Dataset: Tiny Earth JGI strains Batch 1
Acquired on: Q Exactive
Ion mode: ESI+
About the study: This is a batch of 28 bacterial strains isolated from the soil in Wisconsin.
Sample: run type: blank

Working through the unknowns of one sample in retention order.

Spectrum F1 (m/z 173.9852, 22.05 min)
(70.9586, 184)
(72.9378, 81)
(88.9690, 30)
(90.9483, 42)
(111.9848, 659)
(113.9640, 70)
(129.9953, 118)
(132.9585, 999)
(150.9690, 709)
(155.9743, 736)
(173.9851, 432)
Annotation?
Likely inorganic or metal-containing ion. Estimated probability 0.80.

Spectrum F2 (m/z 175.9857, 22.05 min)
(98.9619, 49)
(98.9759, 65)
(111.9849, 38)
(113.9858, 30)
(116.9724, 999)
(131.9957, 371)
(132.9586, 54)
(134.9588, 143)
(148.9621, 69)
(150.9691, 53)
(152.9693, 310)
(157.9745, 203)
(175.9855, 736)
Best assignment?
Likely inorganic or metal-containing ion. Estimated probability 0.80.

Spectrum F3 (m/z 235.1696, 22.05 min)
(57.0708, 136) "C4H9+"
(66.0087, 8)
(71.9883, 8)
(76.0947, 9)
(84.0331, 9)
(95.0864, 13) "C7H11+"
(98.9758, 9)
(109.0855, 8)
(117.0699, 10) "C9H9+"
(132.9587, 91)
(133.9542, 9)
(137.1092, 9)
(139.9036, 9)
(150.9691, 74)
(151.9724, 16)
(161.0300, 16)
(170.9143, 10)
(179.1072, 220) "C11H15O2+ (C4H8 lost)"
(191.9723, 44)
(192.9734, 76)
(193.1230, 11) "C12H17O2+ (C3H6 lost)"
(210.9487, 11)
(210.9853, 19)
(217.1953, 38)
(235.1696, 999) "precursor"
Which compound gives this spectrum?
Likely formula C15H22O2 ([M+H]+, ion C15H23O2+). Estimated probability 0.86.
Chance of each structure for C15H22O2 [M+H]+: 29% 3,5-Ditert-butyl-4-hydroxybenzaldehyde, CC(C)(C)c1cc(C=O)cc(C(C)(C)C)c1O | 9% 3,5-Di-tert-butylsalicylaldehyde, CC(C)(C)c1cc(C=O)c(O)c(C(C)(C)C)c1 | 62% other

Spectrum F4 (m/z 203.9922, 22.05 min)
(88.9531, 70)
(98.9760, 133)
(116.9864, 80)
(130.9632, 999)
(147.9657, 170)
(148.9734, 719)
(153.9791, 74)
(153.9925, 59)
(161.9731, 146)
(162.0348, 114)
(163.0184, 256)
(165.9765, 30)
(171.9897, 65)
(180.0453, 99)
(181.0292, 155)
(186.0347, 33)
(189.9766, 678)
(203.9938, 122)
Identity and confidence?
Likely inorganic or metal-containing ion. Estimated probability 0.80.

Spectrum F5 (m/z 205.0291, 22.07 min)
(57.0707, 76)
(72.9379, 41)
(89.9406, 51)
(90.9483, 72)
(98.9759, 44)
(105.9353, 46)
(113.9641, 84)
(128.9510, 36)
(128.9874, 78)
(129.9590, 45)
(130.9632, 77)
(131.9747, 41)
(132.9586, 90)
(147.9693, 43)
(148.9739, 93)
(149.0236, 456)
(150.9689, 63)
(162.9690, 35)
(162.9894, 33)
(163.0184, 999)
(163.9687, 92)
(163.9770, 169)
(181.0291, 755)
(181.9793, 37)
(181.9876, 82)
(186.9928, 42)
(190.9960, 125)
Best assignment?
Mass differences fit C2H2O to 163.0184. Fragments with one fitting formula: 57.0707 C4H9+.

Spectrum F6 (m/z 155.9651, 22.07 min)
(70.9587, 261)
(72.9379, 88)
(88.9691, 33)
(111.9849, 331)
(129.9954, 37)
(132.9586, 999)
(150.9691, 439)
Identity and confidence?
Likely inorganic or metal-containing ion. Estimated probability 0.80.

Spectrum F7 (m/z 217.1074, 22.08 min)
(55.0551, 105) "C4H7+"
(83.0498, 153) "C5H7O+"
(89.0604, 120) "C4H9O2+"
(101.0603, 111) "C5H9O2+"
(111.0446, 580) "C6H7O2+"
(113.9641, 54)
(127.0758, 53) "C7H11O2+ (C3H6O3 lost)"
(129.0551, 125) "C6H9O3+ (C4H8O2 lost)"
(129.0702, 81)
(132.9588, 70)
(155.0705, 999) "C8H11O3+ (C2H6O2 lost)"
(173.0813, 701) "C8H13O4+ (C2H4O lost)"
(188.9249, 76)
(199.0967, 106) "C10H15O4+ (H2O lost)"
(217.1075, 840) "precursor"
Best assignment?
Tentatively Lactone G (AA-DEG), O=C1CCCCC(=O)OCCOCCO1 (C10H16O5, [M+H]+). Estimated probability 0.61.
Chance of each structure for C10H16O5 [M+H]+: 61% Lactone G (AA-DEG), O=C1CCCCC(=O)OCCOCCO1 | 39% other

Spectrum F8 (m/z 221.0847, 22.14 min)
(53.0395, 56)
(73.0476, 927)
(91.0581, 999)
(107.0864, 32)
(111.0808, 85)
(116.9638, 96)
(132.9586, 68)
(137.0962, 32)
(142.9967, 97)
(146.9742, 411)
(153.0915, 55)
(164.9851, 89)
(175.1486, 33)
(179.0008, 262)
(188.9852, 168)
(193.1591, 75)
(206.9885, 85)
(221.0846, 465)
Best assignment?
Fragments with one fitting formula: 111.0808 C7H11O+, 53.0395 C4H5+.

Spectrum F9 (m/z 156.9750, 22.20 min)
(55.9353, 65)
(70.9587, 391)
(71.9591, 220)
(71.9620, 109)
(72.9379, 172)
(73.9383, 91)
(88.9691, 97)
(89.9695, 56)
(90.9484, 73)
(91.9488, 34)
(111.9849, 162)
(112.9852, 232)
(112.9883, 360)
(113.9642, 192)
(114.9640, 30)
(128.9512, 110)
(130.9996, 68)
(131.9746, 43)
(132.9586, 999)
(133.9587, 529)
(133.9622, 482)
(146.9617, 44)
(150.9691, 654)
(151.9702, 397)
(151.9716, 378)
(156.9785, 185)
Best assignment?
Likely inorganic or metal-containing ion. Estimated probability 0.80.

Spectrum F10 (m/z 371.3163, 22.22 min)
(55.0551, 52) "C4H7+"
(57.0708, 188) "C4H9+"
(71.0863, 249) "C5H11+"
(73.0476, 544)
(83.0499, 59) "C5H7O+"
(91.0580, 694)
(101.0602, 555) "C5H9O2+"
(111.0445, 703) "C6H7O2+"
(129.0550, 999) "C6H9O3+"
(147.0654, 538) "C6H11O4+"
(167.0558, 46)
(266.9986, 43)
(268.9789, 91)
(285.0100, 680)
(299.0617, 95)
(355.0703, 469)
Which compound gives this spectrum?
Tentatively Di(2-ethylhexyl) adipate, CCCCC(CC)COC(=O)CCCCC(=O)OCC(CC)CCCC (C22H42O4, [M+H]+). Likely class: Fatty Acyls. Estimated probability 0.60.
Chance of each structure for C22H42O4 [M+H]+: 60% Di(2-ethylhexyl) adipate, CCCCC(CC)COC(=O)CCCCC(=O)OCC(CC)CCCC | 13% Dioctyl adipate, CCCCCCCCOC(=O)CCCCC(=O)OCCCCCCCC | 27% other

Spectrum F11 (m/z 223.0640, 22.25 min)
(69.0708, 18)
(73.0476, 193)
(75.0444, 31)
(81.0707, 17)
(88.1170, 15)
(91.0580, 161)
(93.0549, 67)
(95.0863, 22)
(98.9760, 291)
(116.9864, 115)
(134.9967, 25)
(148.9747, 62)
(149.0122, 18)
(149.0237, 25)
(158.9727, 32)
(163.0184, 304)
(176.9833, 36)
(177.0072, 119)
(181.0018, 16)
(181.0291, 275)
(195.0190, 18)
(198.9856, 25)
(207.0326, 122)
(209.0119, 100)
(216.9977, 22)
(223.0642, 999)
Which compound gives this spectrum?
Fragments with one fitting formula: 95.0863 C7H11+, 93.0549 C3H9O3+, 81.0707 C6H9+, 75.0444 C3H7O2+, 69.0708 C5H9+.

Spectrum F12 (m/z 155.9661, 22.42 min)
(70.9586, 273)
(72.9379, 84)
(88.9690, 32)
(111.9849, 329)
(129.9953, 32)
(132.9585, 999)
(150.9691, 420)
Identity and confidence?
Likely inorganic or metal-containing ion. Estimated probability 0.80.

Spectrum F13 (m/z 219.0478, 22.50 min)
(53.0395, 380) "C4H5+"
(77.0392, 52) "C6H5+"
(81.0341, 33)
(95.0498, 375) "C6H7O+"
(98.9759, 38)
(105.0452, 167)
(132.9584, 94)
(141.0007, 999) "C6H5O2S+ (C6H6 lost)"
(150.9692, 68)
(163.9768, 84)
(177.0342, 48)
(181.9875, 32)
(186.9930, 38)
(191.9718, 100)
(205.0123, 44)
(219.0477, 933) "precursor"
Identity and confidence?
[M+H]+ of C12H10O2S; a weak lead is Diphenylsulfone, O=S(=O)(c1ccccc1)c1ccccc1 or something close to it. Likely class: Benzene and substituted derivatives. Estimated probability 0.60.
Chance of each structure for C12H10O2S [M+H]+: 45% Diphenylsulfone, O=S(=O)(c1ccccc1)c1ccccc1 | 55% other

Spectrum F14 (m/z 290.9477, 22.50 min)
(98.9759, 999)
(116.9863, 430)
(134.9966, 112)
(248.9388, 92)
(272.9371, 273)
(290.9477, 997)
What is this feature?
Likely inorganic or metal-containing ion. Estimated probability 0.80.

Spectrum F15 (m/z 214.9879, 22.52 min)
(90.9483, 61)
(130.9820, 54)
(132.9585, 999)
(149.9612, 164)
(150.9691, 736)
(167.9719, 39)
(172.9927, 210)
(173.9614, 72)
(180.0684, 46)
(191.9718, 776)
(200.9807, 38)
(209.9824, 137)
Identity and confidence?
Likely inorganic or metal-containing ion. Estimated probability 0.80.

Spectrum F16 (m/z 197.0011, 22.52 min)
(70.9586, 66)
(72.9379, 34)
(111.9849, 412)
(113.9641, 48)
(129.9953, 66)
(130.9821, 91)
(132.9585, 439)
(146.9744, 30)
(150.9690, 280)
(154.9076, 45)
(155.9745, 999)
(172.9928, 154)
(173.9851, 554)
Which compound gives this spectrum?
Likely inorganic or metal-containing ion. Estimated probability 0.80.
